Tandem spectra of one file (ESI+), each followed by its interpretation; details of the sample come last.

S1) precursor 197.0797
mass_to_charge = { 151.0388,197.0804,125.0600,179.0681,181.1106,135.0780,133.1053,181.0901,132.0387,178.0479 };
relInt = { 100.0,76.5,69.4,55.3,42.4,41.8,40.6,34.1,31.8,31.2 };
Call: The ion is C10H13O4+. A better scan would help confirm this. Much of the strong signal is not assigned to this ion. Retention 126 s.

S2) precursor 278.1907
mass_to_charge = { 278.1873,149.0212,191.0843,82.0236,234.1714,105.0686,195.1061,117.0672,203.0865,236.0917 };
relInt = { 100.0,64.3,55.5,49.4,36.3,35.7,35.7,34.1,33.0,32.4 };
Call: Tentative composition C20H24N+. A better scan would help confirm this. Much of the strong signal is not assigned to this ion. Retention 101 s.

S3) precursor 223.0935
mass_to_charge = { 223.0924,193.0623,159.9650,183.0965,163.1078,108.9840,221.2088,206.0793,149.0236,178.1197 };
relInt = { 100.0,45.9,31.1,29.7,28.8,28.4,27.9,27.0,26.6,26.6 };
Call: Tentative composition C10H16NaO4+. A better scan would help confirm this. Much of the strong signal is not assigned to this ion. Retention 107 s.

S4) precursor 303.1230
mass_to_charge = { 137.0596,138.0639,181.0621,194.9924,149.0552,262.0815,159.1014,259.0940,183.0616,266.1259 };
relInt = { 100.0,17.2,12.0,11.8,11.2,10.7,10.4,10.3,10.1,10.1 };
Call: Tentative composition C17H19O5+. (p = 0.81). Retention 124 s.
Peak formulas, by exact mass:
137.0596 C8H9O2+ (loss of C9H10O3)
259.0940 C15H15O4+ (loss of C2H4O)
262.0815 C14H14O5+•

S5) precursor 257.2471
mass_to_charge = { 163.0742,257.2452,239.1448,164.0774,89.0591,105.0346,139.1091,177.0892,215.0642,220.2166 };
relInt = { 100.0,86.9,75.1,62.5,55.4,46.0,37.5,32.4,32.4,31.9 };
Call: Tentative composition C16H33O2+. Much of the strong signal is not assigned to this ion. Retention 111 s.

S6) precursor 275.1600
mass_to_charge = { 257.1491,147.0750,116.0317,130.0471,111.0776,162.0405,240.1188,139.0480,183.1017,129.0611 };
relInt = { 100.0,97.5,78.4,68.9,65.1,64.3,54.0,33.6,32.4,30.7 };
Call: Tentative composition C12H23N2O5+. Retention 120 s.

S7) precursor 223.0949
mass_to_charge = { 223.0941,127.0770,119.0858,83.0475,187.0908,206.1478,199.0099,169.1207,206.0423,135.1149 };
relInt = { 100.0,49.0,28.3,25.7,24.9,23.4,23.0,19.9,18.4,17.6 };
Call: Tentative composition C10H16NaO4+. A better scan would help confirm this. Retention 111 s.

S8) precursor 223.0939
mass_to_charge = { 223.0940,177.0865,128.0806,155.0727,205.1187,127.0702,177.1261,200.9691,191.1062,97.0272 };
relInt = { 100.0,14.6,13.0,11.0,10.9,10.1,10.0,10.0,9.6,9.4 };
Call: Tentative composition C10H16NaO4+. A better scan would help confirm this. Retention 121 s.

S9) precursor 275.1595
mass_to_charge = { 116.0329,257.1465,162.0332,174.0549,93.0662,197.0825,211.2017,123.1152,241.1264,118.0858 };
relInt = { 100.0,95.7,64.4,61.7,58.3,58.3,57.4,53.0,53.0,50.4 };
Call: Tentative composition C12H23N2O5+. A better scan would help confirm this. Much of the strong signal is not assigned to this ion. Retention 110 s.

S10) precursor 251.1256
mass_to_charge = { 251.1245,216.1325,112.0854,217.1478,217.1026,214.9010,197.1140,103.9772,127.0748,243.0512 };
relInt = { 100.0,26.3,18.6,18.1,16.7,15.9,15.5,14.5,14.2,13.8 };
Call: Tentative composition C12H20NaO4+. Another ion of the same compound would help confirm this. Retention 127 s.

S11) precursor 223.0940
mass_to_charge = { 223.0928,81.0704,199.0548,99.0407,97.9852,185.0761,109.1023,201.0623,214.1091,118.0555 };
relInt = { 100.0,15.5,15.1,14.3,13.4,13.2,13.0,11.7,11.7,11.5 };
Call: Tentative composition C10H16NaO4+. Retention 122 s.

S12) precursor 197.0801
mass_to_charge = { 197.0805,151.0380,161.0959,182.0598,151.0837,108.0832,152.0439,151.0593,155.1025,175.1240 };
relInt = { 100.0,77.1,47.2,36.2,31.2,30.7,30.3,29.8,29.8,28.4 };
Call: The ion is C10H13O4+. A better scan would help confirm this. Much of the strong signal is not assigned to this ion. Retention 128 s.

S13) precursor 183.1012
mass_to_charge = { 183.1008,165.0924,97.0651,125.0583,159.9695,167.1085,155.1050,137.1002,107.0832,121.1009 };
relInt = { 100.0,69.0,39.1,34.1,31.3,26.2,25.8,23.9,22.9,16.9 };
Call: Tentative composition C10H15O3+. Retention 123 s.

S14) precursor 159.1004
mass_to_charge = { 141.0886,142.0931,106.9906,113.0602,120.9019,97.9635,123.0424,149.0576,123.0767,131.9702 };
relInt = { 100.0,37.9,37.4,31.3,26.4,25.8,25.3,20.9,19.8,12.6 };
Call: Mass differences fit H2O to 141.0886. By mass alone: 113.0602 C6H9O2+. Retention 111 s.

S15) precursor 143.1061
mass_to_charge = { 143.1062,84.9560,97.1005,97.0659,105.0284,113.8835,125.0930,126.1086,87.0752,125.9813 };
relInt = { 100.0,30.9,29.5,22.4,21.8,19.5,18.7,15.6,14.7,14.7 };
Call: The ion is C8H15O2+. A better scan would help confirm this. Retention 101 s.

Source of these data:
Organism or sample type: Homo sapiens
Acquired on: maXis
Study design: Surface skin metabolomics of surfers sampled at different body sites, plus a surfboard sample. Volunteers were each swabbed at nine body sites. The design allows comparison of body sites.
Preparation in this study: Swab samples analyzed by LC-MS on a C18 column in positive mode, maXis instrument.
Run details: method: C18 column, positive mode, maXis; material: skin swab, chest
Dataset: Surferbiome London
Repository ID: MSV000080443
